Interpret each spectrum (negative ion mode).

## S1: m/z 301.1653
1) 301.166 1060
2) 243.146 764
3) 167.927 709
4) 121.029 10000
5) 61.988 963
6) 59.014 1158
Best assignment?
The ion is C15H25O6-. This scan alone may not settle the call. The spectrum may be mixed. Observed at 1338 s. CE 30.
Fragment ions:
- 301.166 = precursor
- 121.029 = C7H5O2-
- 59.014 = C2H3O2-

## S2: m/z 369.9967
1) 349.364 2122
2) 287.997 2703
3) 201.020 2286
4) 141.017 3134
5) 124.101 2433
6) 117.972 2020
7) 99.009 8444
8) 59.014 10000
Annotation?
No confident formula. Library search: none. The spectrum may be mixed. Observed at 1342 s. CE 30.

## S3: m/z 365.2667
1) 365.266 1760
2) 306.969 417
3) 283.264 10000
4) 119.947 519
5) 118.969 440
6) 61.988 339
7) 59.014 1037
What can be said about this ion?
Best ion formula, uncertain: C20H38NaO4-. Another ion of the same compound would help confirm this. Observed at 1340 s. CE 30.
Fragment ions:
- 365.266 = precursor
- 283.264 = C18H35O2-
- 59.014 = C2H3O2-

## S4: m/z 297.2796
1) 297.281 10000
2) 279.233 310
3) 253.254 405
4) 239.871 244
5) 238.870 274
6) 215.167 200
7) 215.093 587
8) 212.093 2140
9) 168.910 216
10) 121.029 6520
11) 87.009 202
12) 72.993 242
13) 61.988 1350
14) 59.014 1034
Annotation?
The ion is C19H37O2-. The spectrum may be mixed. Observed at 1343 s. CE 30.

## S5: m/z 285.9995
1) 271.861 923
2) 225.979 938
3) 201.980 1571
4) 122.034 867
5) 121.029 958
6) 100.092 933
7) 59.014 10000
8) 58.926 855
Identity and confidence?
Candidate ion formulas, none certain: C7H10Cl2N3O5-, score 0.22; C6H10ClN3O6P-, score 0.11. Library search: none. Observed at 1339 s. CE 30.

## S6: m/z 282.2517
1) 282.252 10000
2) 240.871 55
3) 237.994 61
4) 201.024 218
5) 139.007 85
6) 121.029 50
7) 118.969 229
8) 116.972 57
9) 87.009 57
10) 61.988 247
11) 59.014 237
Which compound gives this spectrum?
No confident formula. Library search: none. Observed at 1340 s. CE 30.

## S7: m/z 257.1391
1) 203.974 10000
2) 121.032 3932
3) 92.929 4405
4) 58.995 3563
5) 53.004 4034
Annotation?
Best ion formula, uncertain: C13H21O5-. This scan alone may not settle the call. The spectrum may be mixed. Observed at 1339 s. CE 30.

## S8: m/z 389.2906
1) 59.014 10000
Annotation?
Best ion formula, uncertain: C21H41O6-. This scan alone may not settle the call. The spectrum may be mixed. Observed at 1343 s. CE 30.
Fragment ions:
- 59.014 = C2H3O2-

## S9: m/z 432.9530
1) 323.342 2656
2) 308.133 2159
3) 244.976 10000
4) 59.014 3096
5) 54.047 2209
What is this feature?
Reads as inorganic or metal-containing ion. This scan alone may not settle the call. Observed at 1342 s. CE 30.

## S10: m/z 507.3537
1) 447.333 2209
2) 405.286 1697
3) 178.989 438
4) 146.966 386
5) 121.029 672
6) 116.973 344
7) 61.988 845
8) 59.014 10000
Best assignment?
Neutral losses: C2H4O2 to 447.333. Candidate ion formulas, none certain: C26H51O9-, score 0.71; C27H47N4O5-, score 0.13. Assuming C26H51O9-: peaks explained: 447.333 C24H47O7-, 405.286 C21H41O7-, 121.029 C7H5O2-, 59.014 C2H3O2-. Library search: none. Observed at 1341 s. CE 30.

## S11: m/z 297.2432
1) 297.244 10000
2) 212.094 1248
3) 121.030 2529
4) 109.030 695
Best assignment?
Best ion formula, uncertain: C18H33O3-. The spectrum may be mixed. Observed at 1340 s. CE 30.

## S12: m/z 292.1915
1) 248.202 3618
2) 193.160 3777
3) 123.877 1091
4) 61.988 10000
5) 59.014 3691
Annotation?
Best ion formula, uncertain: C17H26NO3-. Another ion of the same compound would help confirm this. The spectrum may be mixed. Observed at 1342 s. CE 30.
Fragment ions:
- 248.202 = C16H26NO-
- 193.160 = C13H21O-
- 59.014 = C2H3O2-

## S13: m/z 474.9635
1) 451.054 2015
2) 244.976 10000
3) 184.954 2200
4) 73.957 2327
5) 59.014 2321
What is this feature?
Reads as inorganic or metal-containing ion. Observed at 1338 s. CE 30.

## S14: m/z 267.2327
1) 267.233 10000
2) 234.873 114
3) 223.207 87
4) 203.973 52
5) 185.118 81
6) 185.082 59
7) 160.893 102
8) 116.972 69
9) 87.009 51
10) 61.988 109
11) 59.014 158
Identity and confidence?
Best ion formula, uncertain: C17H31O2-. Observed at 1339 s. CE 30.

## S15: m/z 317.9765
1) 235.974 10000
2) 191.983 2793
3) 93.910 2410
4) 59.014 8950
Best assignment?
Probably not a sample metabolite as such: salt cluster ion, C6H11NO8PNaK-. This scan alone may not settle the call. Observed at 1342 s. CE 30.

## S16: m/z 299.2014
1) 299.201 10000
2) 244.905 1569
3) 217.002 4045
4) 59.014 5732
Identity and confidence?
Best ion formula, uncertain: C20H27O2-. This scan alone may not settle the call. The spectrum may be mixed. Observed at 1343 s. CE 30.
Fragment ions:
- 299.201 = precursor
- 59.014 = C2H3O2-

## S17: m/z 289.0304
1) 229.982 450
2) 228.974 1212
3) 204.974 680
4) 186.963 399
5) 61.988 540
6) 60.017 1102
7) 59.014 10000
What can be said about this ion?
No confident formula. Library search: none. The spectrum may be mixed. Observed at 1343 s. CE 30.

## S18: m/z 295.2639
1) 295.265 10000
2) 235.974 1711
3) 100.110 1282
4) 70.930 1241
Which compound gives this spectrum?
Best ion formula, uncertain: C19H35O2-. This scan alone may not settle the call. Observed at 1341 s. CE 30.

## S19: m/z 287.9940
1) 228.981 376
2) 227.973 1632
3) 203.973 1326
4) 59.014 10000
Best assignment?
Neutral losses: C2H4O2 to 227.973. Candidate ion formulas, none certain: C8H8N3O5P2-, score 0.69; C6H11NO8PS-, score 0.17. Top candidate: [M-H]- of C8H9N3O5P2. Assuming C8H8N3O5P2-: assigned ions: 227.973 C6H4N3O3P2-, 203.973 C4H4N3O3P2-, 59.014 C2H3O2-. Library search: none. Observed at 1338 s. CE 30.

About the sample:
Species: Caenorhabditis elegans
Acquired on: Thermo Orbitrap ID-X Tribrid
Medium: NGM plates with OP50, 51 mM NaCl
Genotype: wild type
Method: negative mode lipidomics, C18
Material: whole worms (day 1 adults)
Time: day 1 adult
Run details: sample source: C.Elegans tissue
Project: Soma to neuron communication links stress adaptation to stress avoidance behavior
